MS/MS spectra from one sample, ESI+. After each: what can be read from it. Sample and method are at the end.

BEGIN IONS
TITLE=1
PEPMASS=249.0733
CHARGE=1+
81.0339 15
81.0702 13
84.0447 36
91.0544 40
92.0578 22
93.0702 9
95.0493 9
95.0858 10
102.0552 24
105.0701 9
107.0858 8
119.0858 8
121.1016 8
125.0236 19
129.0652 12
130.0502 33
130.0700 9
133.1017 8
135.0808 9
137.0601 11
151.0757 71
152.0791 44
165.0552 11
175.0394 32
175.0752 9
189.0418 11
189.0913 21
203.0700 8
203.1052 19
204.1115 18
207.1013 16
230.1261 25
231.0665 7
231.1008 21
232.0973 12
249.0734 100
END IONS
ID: Composition C11H14NaO5+; not identified further. This ion alone may not settle the call. It comes off at 175 s.

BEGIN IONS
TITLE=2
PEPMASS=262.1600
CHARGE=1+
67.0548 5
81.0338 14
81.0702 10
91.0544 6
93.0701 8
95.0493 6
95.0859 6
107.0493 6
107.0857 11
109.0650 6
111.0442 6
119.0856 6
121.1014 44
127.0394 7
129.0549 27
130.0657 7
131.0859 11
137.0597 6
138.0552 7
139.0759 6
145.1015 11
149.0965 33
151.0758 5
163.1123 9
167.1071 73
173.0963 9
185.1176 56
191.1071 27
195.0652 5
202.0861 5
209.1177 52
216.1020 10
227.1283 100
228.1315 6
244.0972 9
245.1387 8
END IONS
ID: Low-mass fragments fit 131.0859 C10H11+, 130.0657 C9H8N+, 95.0859 C7H11+, 91.0544 C7H7+, 81.0702 C6H9+, 67.0548 C5H7+. It comes off at 174 s.

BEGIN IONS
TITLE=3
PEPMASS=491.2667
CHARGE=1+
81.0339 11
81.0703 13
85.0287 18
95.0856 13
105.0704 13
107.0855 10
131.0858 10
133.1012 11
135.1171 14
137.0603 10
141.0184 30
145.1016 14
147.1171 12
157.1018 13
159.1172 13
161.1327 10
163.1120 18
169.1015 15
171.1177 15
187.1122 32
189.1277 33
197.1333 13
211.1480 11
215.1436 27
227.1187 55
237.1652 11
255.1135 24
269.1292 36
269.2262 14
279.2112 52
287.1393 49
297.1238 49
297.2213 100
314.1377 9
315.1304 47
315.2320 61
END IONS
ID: Tentative composition C27H39O8+. A better scan would help confirm this. It comes off at 173 s.
Fragment ions: 315.2320 = C21H31O2+; 297.2213 = C21H29O+; 279.2112 = C21H27+; 269.2262 = C20H29+; 237.1652 = C18H21+; 215.1436 = C15H19O+; 211.1480 = C16H19+; 197.1333 = C15H17+; 189.1277 = C13H17O+; 187.1122 = C13H15O+; 171.1177 = C13H15+; 169.1015 = C13H13+; 163.1120 = C11H15O+; 161.1327 = C12H17+; 159.1172 = C12H15+; 157.1018 = C12H13+; 147.1171 = C11H15+; 145.1016 = C11H13+; 141.0184 = C6H5O4+; 137.0603 = C8H9O2+; 135.1171 = C10H15+; 133.1012 = C10H13+; 131.0858 = C10H11+; 107.0855 = C8H11+; 105.0704 = C8H9+; 95.0856 = C7H11+; 85.0287 = C4H5O2+; 81.0703 = C6H9+; 81.0339 = C5H5O+

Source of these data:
Species: Homo sapiens
Mass spectrometer: Q Exactive
Study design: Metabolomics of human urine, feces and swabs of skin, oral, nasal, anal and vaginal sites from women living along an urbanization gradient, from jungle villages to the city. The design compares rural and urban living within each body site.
Sample metadata: material: urine; extract: methanol; method: C18 positive ESI, Q Exactive; clinical group: healthy
Dataset: Amerindians UrbanizationGradient
Tags: feces, urine, skin, urban
